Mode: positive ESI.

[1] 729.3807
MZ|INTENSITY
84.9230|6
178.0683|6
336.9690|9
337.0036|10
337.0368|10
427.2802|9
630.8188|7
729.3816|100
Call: Tentative composition C38H58NaO12+. A better scan would help confirm this. tR 388 s.

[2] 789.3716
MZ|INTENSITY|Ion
71.0497|12|C4H7O+
85.0288|34|C4H5O2+
129.0545|22|C6H9O3+
139.0747|6|C8H11O2+
147.0652|10|C6H11O4+
149.1321|3|
184.0731|4|
225.0749|4|C11H13O5+
251.1788|28|C19H23+
269.1895|100|C19H25O+
281.2256|5|C21H29+
287.2000|63|C19H27O2+
299.2365|4|
413.3029|5|
419.2421|7|
431.3151|11|C27H43O4+
565.3000|12|C30H45O10+
709.4138|35|C38H61O12+ (SO3 lost)
Call: Ion C38H61O15S+, likely [M+H]+ of C38H60O15S; structure open. tR 409 s.
Candidates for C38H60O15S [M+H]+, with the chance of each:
10% CC1CCC2(OC1)OC1CC3C4CC=C5CC(O)CC(OC6OCC(OS(=O)(=O)O)C(O)C6OC6OC(C)C(O)C(O)C6O)C5(C)C4CCC3(C)C1C2C
90% none of these

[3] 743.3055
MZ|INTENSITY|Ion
137.0591|14|C8H9O2+
151.0751|64|C9H11O2+
163.0749|7|C10H11O2+
177.0907|48|C11H13O2+
203.1064|7|C13H15O2+
253.0854|11|C16H13O3+
271.0958|66|C16H15O4+
285.1117|100|C17H17O4+
313.1062|17|C18H17O5+
439.1517|7|
457.1642|9|C28H25O6+
471.1782|7|C29H27O6+
475.1749|8|C28H27O7+
489.1900|32|C29H29O7+
507.2000|51|C29H31O8+
571.4714|39|
707.2808|13|
725.2959|50|C42H45O11+ (H2O lost)
Call: Tentatively diarctigenin, COc1ccc(CC2COC(=O)C2Cc2cc(OC)c(O)c(-c3cc(CC4C(=O)OCC4Cc4ccc(OC)c(OC)c4)cc(OC)c3O)c2)cc1OC or a related isomer (C42H46O12, [M+H]+). Likely class: Furanoid lignans. tR 449 s.
Candidates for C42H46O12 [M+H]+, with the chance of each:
42% diarctigenin, COc1ccc(CC2COC(=O)C2Cc2cc(OC)c(O)c(-c3cc(CC4C(=O)OCC4Cc4ccc(OC)c(OC)c4)cc(OC)c3O)c2)cc1OC
58% none of these

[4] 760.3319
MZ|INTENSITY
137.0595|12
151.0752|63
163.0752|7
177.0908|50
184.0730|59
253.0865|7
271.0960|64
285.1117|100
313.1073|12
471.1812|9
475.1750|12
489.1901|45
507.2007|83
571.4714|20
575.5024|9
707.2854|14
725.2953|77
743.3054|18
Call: Losses from the precursor: NH3 to 743.3054, H2O + NH3 to 725.2953. No confident formula. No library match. tR 449 s.

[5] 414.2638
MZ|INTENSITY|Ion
70.0655|3|C4H8N+
116.0706|47|C5H10NO2+
183.1174|6|C14H15+
187.0757|2|C12H11O2+
197.0954|2|C14H13O+
229.1446|2|C12H21O4+ (C13H15N lost)
239.1422|12|C17H19O+ (C8H17NO3 lost)
253.1942|3|C19H25+ (C6H11NO4 lost)
281.1896|3|C20H25O+ (C5H11NO3 lost)
299.1999|5|C20H27O2+ (C5H9NO2 lost)
337.0164|4|
337.0525|4|
337.1092|2|
337.9551|2|
414.2627|100|precursor
Call: Ion C25H36NO4+, likely [M+H]+ of C25H35NO4; structure open. Likely class: Carboxylic acids and derivatives. tR 418 s.

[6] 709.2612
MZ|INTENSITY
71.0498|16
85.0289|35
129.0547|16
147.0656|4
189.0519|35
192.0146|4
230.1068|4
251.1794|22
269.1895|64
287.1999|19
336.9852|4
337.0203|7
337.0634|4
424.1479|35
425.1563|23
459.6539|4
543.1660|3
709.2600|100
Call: Small ions: 129.0547 C6H9O3+, 85.0289 C4H5O2+, 71.0498 C4H7O+. Tentative formulas, best first: C39H42NaO11+ (89% of fragment height). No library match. tR 409 s.

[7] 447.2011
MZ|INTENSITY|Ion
68.8800|3|
137.0596|100|C8H9O2+
149.0598|7|C9H9O2+
151.0755|14|C9H11O2+
177.0910|21|C11H13O2+
180.9833|4|
237.1119|10|C13H17O4+
245.0907|5|
295.1327|10|C19H19O3+ (C5H12O5 lost)
305.1177|28|
323.1269|11|
337.0012|6|
337.0368|8|
337.0801|4|
337.1443|16|C21H21O4+ (C3H10O4 lost)
355.1541|20|C21H23O5+ (C3H8O3 lost)
373.1643|6|C21H25O6+ (C3H6O2 lost)
Call: Tentative composition C24H31O8+. tR 358 s.

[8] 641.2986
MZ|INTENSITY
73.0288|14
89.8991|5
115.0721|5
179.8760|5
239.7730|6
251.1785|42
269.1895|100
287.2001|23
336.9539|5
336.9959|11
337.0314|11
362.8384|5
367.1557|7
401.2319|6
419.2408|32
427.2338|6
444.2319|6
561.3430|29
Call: Losses from the precursor: SO3 to 561.3430. Small ions: 73.0288 C3H5O2+. No confident formula. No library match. tR 360 s.

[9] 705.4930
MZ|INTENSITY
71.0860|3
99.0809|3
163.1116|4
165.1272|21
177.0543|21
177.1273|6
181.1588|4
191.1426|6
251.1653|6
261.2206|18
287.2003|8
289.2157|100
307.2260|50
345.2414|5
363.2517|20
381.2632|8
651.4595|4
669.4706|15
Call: Losses from the precursor: 2 H2O to 669.4706. Tentative formulas, best first: C41H69O9+ (100% of fragment height). If right, neutral C41H68O9, [M+H]+. Assuming C41H69O9+: peaks explained: 669.4706 C41H65O7+, 381.2632 C22H37O5+, 363.2517 C22H35O4+, 345.2414 C22H33O3+, 307.2260 C19H31O3+, 289.2157 C19H29O2+, 287.2003 C19H27O2+, 261.2206 C18H29O+, 251.1653 C15H23O3+, 191.1426 C13H19O+, 177.1273 C12H17O+, 177.0543 C10H9O3+, 165.1272 C11H17O+. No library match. tR 475 s.

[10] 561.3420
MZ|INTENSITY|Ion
73.0290|5|C3H5O2+
110.0576|5|
157.1013|5|C12H13+
200.0520|5|
209.1319|5|C16H17+
251.1795|33|C19H23+
269.1891|100|C19H25O+
269.2170|7|
287.2005|22|C19H27O2+
294.6984|5|
303.8255|5|
337.0003|9|
337.0390|7|
419.2416|9|C24H35O6+ (C8H14O2 lost)
427.3892|6|
445.4902|5|
495.4442|5|
561.3463|9|precursor
Call: Tentatively C=C1CCC2(OC1)OC1CC3C4CC=C5CC(OC6OCC(O)C(O)C6O)CC(O)C5(C)C4CCC3(C)C1C2C or a related isomer (C32H48O8, [M+H]+). Likely class: Steroids and steroid derivatives. tR 361 s.
Candidates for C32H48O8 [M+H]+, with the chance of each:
13% C=C1CCC2(OC1)OC1CC3C4CC=C5CC(O)CC(OC6OCC(O)C(O)C6O)C5(C)C4CCC3(C)C1C2C
12% C=C1CCC2(OC1)OC1CC3C4CC=C5CC(OC6OCC(O)C(O)C6O)CC(O)C5(C)C4CCC3(C)C1C2C
75% none of these

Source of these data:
Source: Sequoiadendron giganteum
MS platform: Orbitrap Fusion
Setting: botanical garden, adult live plants
Material: stem
Title: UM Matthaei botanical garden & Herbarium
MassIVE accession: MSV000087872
